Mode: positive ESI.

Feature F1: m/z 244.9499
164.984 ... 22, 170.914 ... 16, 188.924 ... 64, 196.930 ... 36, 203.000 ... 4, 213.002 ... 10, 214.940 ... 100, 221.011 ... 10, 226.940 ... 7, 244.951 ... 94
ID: Likely inorganic or metal-containing ion. (p = 0.80). Elutes at 45 s.

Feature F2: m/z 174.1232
57.045 ... 9 C2H5N2+, 71.049 ... 10 C4H7O+, 71.060 ... 10 C3H7N2+, 87.044 ... 17 C4H7O2+ (loss of C3H9N3), 99.044 ... 16 C5H7O2+ (loss of C2H9N3), 104.071 ... 11 C4H10NO2+ (loss of C3H6N2), 128.071 ... 18 C6H10NO2+ (loss of CH6N2), 133.035 ... 23, 156.050 ... 16, 174.124 ... 100 precursor
ID: Ion formula probably C7H16N3O2+. (p = 0.71). Elutes at 46 s.
Candidates for C7H15N3O2 [M+H]+, with the chance of each: CN=C(NC)NCCCC(=O)O (in silico) 17%; not listed 83%

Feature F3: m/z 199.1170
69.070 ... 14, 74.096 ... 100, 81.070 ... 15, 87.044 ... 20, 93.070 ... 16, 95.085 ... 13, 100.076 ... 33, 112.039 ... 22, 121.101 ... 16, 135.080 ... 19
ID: The ion is C7H19O6+. This ion alone may not settle the call. Much of the strong signal is not assigned to this ion. Elutes at 46 s.

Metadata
Source: Ceratotherium simum
Instrument: Q Exactive
Method: LC-MS/MS, Q Exactive, DDA
Material: feces
Extract: 50% methanol
Study: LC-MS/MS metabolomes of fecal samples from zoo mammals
